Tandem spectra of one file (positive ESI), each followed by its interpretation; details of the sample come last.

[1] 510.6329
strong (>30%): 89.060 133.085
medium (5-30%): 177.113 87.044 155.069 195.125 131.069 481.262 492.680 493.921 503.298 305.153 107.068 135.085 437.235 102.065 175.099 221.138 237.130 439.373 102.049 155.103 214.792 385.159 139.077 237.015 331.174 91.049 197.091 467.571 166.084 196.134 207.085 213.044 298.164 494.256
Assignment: By mass alone: 139.077 C8H11O2+, 102.065 C3H8N3O+, 89.060 C4H9O2+, 87.044 C4H7O2+. Eluted at 208 s.

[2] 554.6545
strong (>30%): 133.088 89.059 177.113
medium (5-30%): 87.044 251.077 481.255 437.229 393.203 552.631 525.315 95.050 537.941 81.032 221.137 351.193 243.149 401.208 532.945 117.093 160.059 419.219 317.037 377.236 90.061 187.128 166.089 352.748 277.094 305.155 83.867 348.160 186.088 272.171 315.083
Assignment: By mass alone: 89.059 C4H9O2+, 87.044 C4H7O2+. Eluted at 212 s.

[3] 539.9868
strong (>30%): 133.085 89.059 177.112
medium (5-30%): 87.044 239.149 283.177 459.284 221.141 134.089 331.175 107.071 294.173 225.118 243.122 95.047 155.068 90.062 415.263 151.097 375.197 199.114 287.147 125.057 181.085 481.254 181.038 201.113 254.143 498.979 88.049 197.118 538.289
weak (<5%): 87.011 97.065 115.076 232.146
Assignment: By mass alone: 107.071 C4H11O3+, 89.059 C4H9O2+, 87.044 C4H7O2+. Eluted at 212 s.

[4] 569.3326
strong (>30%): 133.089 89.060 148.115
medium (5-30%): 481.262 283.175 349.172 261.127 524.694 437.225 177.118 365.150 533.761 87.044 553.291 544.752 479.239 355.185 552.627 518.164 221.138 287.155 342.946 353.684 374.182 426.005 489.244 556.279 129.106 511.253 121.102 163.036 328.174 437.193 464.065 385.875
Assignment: By mass alone: 121.102 C9H13+, 89.060 C4H9O2+, 87.044 C4H7O2+. Eluted at 213 s.

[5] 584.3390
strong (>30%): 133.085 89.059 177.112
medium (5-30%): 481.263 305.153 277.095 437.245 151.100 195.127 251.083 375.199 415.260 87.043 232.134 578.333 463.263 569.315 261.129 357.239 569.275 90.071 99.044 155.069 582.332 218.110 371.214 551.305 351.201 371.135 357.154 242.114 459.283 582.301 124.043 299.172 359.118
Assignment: By mass alone: 89.059 C4H9O2+, 87.043 C4H7O2+. Eluted at 215 s.

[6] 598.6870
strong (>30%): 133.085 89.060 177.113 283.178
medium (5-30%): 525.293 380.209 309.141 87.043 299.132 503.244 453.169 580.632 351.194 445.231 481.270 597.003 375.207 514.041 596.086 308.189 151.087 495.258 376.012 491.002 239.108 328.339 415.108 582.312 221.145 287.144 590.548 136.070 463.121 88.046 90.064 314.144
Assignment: By mass alone: 89.060 C4H9O2+, 87.043 C4H7O2+. Eluted at 215 s.

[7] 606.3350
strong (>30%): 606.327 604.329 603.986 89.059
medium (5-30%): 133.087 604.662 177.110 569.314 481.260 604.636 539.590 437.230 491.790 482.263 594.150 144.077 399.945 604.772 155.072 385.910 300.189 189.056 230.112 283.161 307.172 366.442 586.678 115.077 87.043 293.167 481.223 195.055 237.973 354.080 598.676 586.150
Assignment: By mass alone: 89.059 C4H9O2+, 87.043 C4H7O2+. Eluted at 217 s.

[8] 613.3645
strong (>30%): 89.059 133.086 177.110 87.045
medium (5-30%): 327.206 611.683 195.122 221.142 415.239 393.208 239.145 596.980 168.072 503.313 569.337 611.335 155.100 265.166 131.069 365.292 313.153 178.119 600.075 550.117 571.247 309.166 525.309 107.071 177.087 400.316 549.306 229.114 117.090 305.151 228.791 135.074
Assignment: By mass alone: 107.071 C4H11O3+, 89.059 C4H9O2+, 87.045 C4H7O2+. Eluted at 219 s.

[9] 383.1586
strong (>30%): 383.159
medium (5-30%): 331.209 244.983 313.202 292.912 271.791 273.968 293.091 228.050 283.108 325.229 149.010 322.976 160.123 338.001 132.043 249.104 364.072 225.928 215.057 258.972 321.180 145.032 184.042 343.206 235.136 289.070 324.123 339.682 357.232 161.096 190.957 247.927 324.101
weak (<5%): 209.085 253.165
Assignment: The ion is C19H24N2NaO5+. Another ion of the same compound would help confirm this. Eluted at 220 s.

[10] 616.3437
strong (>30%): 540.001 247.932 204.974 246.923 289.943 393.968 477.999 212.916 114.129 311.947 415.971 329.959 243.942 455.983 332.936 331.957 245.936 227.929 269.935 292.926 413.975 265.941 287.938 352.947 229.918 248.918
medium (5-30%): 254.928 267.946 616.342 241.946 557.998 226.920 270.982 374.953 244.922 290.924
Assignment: By mass alone: 114.129 C7H16N+. Eluted at 232 s.

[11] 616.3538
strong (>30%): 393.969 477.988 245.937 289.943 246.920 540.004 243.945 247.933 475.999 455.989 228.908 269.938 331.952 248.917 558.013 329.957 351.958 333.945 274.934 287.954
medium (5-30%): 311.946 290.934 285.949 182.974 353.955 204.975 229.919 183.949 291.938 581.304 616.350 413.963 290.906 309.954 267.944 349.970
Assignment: Best ion formula, uncertain: C35H46N5O5+. This scan alone may not settle the call. Some main peaks are unassigned, so the spectrum may be mixed. Eluted at 234 s.

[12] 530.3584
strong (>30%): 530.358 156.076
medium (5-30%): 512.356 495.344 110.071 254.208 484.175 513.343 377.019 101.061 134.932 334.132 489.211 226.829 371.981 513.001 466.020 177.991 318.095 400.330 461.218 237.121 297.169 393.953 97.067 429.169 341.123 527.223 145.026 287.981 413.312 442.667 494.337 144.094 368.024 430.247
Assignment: [M+H]+ of C30H47N3O5; a weak lead is His-CDCA, CC(CCC(=O)NC(Cc1cnc[nH]1)C(=O)O)C1CCC2C3C(O)CC4CC(O)CCC4(C)C3CCC12C or something close to it. Eluted at 246 s.

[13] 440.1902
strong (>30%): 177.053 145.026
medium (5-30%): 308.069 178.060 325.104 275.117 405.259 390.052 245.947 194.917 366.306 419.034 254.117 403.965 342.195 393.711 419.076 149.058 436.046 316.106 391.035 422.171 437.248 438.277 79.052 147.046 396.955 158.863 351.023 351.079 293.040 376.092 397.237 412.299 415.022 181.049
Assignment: Best ion formula, uncertain: C21H30NO9+. This scan alone may not settle the call. Eluted at 248 s.

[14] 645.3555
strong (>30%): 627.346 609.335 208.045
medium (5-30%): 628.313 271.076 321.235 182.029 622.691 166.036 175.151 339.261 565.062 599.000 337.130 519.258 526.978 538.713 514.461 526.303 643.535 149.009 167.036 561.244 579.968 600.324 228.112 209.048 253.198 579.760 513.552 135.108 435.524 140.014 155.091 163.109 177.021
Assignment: Mass differences fit H2O to 627.346, 2 H2O to 609.335. Eluted at 285 s.

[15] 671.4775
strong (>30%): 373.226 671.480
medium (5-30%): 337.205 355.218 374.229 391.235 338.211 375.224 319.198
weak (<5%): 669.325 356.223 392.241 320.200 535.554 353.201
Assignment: Ranked ion formulas (unconfirmed): C36H68N2O7P+, score 0.12. Eluted at 296 s.

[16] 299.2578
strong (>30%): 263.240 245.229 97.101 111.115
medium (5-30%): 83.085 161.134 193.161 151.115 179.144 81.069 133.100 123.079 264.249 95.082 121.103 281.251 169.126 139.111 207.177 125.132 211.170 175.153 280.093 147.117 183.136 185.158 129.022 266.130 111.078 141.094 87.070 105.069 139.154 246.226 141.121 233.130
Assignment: The ion is C18H35O3+. This scan alone may not settle the call. Eluted at 296 s.

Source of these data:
Source: Homo sapiens
Instrument: impact
Study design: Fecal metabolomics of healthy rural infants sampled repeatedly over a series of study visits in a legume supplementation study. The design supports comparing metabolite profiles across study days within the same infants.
Extract: ethanol-water (9:1)
Method: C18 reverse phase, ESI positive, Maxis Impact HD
Time: day 12
Material: feces
Clinical group: healthy
Title: Malawi Legume Study
